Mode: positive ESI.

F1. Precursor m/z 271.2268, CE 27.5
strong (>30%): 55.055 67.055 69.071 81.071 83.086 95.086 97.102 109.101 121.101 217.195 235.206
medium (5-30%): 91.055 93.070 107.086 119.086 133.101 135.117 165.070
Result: Composition C16H31O3+; not identified further. Estimated probability 1.00.
Annotated peaks: 235.206: C16H27O+ loss of 2 H2O; 217.195: C16H25+ loss of 3 H2O; 135.117: C10H15+; 133.101: C10H13+; 121.101: C9H13+; 119.086: C9H11+; 109.101: C8H13+; 107.086: C8H11+; 97.102: C7H13+; 95.086: C7H11+; 93.070: C7H9+; 91.055: C7H7+; 83.086: C6H11+; 81.071: C6H9+; 69.071: C5H9+; 67.055: C5H7+; 55.055: C4H7+

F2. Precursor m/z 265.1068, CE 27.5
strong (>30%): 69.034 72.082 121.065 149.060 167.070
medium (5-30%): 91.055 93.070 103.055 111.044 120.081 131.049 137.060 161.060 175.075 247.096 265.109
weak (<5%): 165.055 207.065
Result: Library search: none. No confident formula. Neutral losses: H2O to 247.096. Fragments with one fitting formula: 121.065 C8H9O+, 120.081 C8H10N+, 111.044 C6H7O2+, 103.055 C8H7+, 93.070 C7H9+, 91.055 C7H7+. Often a marker: 120.081 (phenylalanine immonium); isomers are possible.

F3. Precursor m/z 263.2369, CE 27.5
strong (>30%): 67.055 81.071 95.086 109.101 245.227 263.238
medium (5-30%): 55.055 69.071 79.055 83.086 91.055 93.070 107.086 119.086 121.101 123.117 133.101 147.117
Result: Composition C18H31O+; not identified further. Class: Fatty Acyls. Estimated probability 1.00.
Annotated peaks: 263.238: precursor; 245.227: C18H29+ loss of H2O; 147.117: C11H15+; 133.101: C10H13+; 123.117: C9H15+; 121.101: C9H13+; 119.086: C9H11+; 109.101: C8H13+; 107.086: C8H11+; 95.086: C7H11+; 93.070: C7H9+; 91.055: C7H7+; 83.086: C6H11+; 81.071: C6H9+; 79.055: C6H7+; 69.071: C5H9+; 67.055: C5H7+; 55.055: C4H7+

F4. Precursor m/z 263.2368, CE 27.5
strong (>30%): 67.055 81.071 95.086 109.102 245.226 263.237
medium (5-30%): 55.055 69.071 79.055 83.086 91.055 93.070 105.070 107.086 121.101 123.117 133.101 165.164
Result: Composition C18H31O+; not identified further. Estimated probability 1.00.
Annotated peaks: 263.237: precursor; 245.226: C18H29+ loss of H2O; 165.164: C12H21+ loss of C6H10O; 133.101: C10H13+; 123.117: C9H15+; 121.101: C9H13+; 109.102: C8H13+; 107.086: C8H11+; 105.070: C8H9+; 95.086: C7H11+; 93.070: C7H9+; 91.055: C7H7+; 83.086: C6H11+; 81.071: C6H9+; 79.055: C6H7+; 69.071: C5H9+; 67.055: C5H7+; 55.055: C4H7+

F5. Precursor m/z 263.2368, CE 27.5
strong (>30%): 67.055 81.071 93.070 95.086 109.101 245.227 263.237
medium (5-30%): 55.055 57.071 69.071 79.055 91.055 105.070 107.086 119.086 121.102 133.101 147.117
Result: Composition C18H31O+; not identified further. Estimated probability 1.00.
Annotated peaks: 263.237: precursor; 245.227: C18H29+ loss of H2O; 147.117: C11H15+; 133.101: C10H13+; 121.102: C9H13+; 119.086: C9H11+; 109.101: C8H13+; 107.086: C8H11+; 105.070: C8H9+; 95.086: C7H11+; 93.070: C7H9+; 91.055: C7H7+; 81.071: C6H9+; 79.055: C6H7+; 69.071: C5H9+; 67.055: C5H7+; 57.071: C4H9+; 55.055: C4H7+

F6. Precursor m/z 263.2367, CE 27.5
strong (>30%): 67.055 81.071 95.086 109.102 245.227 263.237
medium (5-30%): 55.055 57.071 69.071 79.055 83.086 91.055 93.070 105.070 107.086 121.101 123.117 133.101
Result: Composition C18H31O+; not identified further. Estimated probability 1.00.
Annotated peaks: 263.237: precursor; 245.227: C18H29+ loss of H2O; 133.101: C10H13+; 123.117: C9H15+; 121.101: C9H13+; 109.102: C8H13+; 107.086: C8H11+; 105.070: C8H9+; 95.086: C7H11+; 93.070: C7H9+; 91.055: C7H7+; 83.086: C6H11+; 81.071: C6H9+; 79.055: C6H7+; 69.071: C5H9+; 67.055: C5H7+; 57.071: C4H9+; 55.055: C4H7+

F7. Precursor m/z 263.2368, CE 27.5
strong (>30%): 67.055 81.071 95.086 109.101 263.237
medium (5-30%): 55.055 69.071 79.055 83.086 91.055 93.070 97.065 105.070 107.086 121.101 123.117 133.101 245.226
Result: Composition C18H31O+; not identified further. Class: Fatty Acyls. Estimated probability 1.00.
Annotated peaks: 263.237: precursor; 245.226: C18H29+ loss of H2O; 133.101: C10H13+; 123.117: C9H15+; 121.101: C9H13+; 109.101: C8H13+; 107.086: C8H11+; 105.070: C8H9+; 97.065: C6H9O+; 95.086: C7H11+; 93.070: C7H9+; 91.055: C7H7+; 83.086: C6H11+; 81.071: C6H9+; 79.055: C6H7+; 69.071: C5H9+; 67.055: C5H7+; 55.055: C4H7+

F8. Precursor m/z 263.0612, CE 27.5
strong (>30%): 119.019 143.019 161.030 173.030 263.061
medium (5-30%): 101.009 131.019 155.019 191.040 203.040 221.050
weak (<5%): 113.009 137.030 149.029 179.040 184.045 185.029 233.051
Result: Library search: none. No confident formula. Neutral losses: C2H4O2 to 203.040, C5H8O4 to 131.019, C6H10O5 to 101.009.

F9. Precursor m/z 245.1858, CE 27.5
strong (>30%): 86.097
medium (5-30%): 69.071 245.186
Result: [M+H]+ of C12H24N2O3; a weak lead is H-Leu-Ile-OH, CCC(C)C(NC(=O)C(N)CC(C)C)C(=O)O or something close to it. Estimated probability 0.52.
Ranked candidates for C12H24N2O3 [M+H]+: Isoleucylisoleucine, CCC(C)C(N)C(=O)NC(C(=O)O)C(C)CC (0.06); Leucylleucine, CC(C)CC(N)C(=O)NC(CC(C)C)C(=O)O (0.05); H-Leu-Ile-OH, CCC(C)C(NC(=O)C(N)CC(C)C)C(=O)O (0.05); H-Ile-Leu-OH, CCC(C)C(N)C(=O)NC(CC(C)C)C(=O)O (0.04); something else (0.80)
Annotated peaks: 245.186: precursor; 86.097: C5H12N+; 69.071: C5H9+

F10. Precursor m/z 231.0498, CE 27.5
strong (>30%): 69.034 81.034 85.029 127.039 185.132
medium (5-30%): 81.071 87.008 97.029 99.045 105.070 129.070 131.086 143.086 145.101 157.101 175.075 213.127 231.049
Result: Ion formula probably C9H11O7+. Estimated probability 0.73.
Ranked candidates for C9H14O9 [M+H-2H2O]+: O=C(O)CC(=O)OCC1OC(O)C(O)C(O)C1O (0.30); something else (0.70)
Annotated peaks: 231.049: precursor; 127.039: C6H7O3+; 99.045: C5H7O2+; 97.029: C5H5O2+; 87.008: C3H3O3+; 85.029: C4H5O2+; 81.071: C6H9+; 81.034: C5H5O+; 69.034: C4H5O+

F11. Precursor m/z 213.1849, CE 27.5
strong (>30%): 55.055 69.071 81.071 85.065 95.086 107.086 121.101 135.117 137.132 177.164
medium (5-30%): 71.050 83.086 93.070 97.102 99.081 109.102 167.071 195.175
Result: C13H25O2+; most likely C13H24O2 as [M+H]+. No structure assigned. Estimated probability 0.90.
Annotated peaks: 195.175: C13H23O+ loss of H2O; 177.164: C13H21+ loss of 2 H2O; 137.132: C10H17+ loss of C3H8O2; 135.117: C10H15+ loss of C3H10O2; 109.102: C8H13+; 107.086: C8H11+; 99.081: C6H11O+; 97.102: C7H13+; 95.086: C7H11+; 93.070: C7H9+; 85.065: C5H9O+; 83.086: C6H11+; 81.071: C6H9+; 71.050: C4H7O+; 69.071: C5H9+; 55.055: C4H7+

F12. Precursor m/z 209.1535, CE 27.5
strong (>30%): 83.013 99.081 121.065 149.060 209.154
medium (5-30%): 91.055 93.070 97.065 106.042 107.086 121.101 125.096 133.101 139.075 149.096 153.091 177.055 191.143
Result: C13H21O2+; most likely C13H20O2 as [M+H]+. No structure assigned. Estimated probability 0.76.
Annotated peaks: 209.154: precursor; 191.143: C13H19O+ loss of H2O; 153.091: C9H13O2+ loss of C4H8; 149.096: C10H13O+ loss of C3H8O; 139.075: C8H11O2+ loss of C5H10; 133.101: C10H13+ loss of C3H8O2; 125.096: C8H13O+ loss of C5H8O; 121.101: C9H13+ loss of C4H8O2; 121.065: C8H9O+ loss of C5H12O; 107.086: C8H11+; 106.042: C7H6O+•; 99.081: C6H11O+; 97.065: C6H9O+; 93.070: C7H9+; 91.055: C7H7+; 83.013: C4H3O2+

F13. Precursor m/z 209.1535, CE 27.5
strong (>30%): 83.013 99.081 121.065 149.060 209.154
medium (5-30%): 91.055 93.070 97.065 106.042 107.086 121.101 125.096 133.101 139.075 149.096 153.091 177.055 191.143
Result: C13H21O2+; most likely C13H20O2 as [M+H]+. No structure assigned. Estimated probability 0.76.
Annotated peaks: 209.154: precursor; 191.143: C13H19O+ loss of H2O; 153.091: C9H13O2+ loss of C4H8; 149.096: C10H13O+ loss of C3H8O; 139.075: C8H11O2+ loss of C5H10; 133.101: C10H13+ loss of C3H8O2; 125.096: C8H13O+ loss of C5H8O; 121.101: C9H13+ loss of C4H8O2; 121.065: C8H9O+ loss of C5H12O; 107.086: C8H11+; 106.042: C7H6O+•; 99.081: C6H11O+; 97.065: C6H9O+; 93.070: C7H9+; 91.055: C7H7+; 83.013: C4H3O2+

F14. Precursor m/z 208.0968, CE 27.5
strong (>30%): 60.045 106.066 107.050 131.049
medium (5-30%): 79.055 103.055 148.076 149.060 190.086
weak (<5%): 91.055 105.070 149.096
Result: Tentatively 3-acetamido-3-phenylpropanoic acid, CC(=O)NC(CC(=O)O)c1ccccc1 (C11H13NO3, [M+H]+). Estimated probability 0.62.
Ranked candidates for C11H13NO3 [M+H]+: 3-acetamido-3-phenylpropanoic acid, CC(=O)NC(CC(=O)O)c1ccccc1 (0.62); something else (0.38)
Annotated peaks: 190.086: C11H12NO2+ loss of H2O; 149.060: C9H9O2+ loss of C2H5NO; 148.076: C9H10NO+ loss of C2H4O2; 131.049: C9H7O+ loss of C2H7NO2; 107.050: C7H7O+; 106.066: C7H8N+; 103.055: C8H7+; 79.055: C6H7+; 60.045: C2H6NO+

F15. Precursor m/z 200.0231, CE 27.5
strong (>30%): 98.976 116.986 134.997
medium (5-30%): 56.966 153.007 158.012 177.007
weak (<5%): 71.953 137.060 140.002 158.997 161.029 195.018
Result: Reads as inorganic or metal-containing ion. Estimated probability 0.80.

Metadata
Source given for the study: Michelia maudiae
Mass spectrometer: Q Exactive
Dataset: Reference metabolome of Michelia maudiae, several tissues, redundant spectra removed
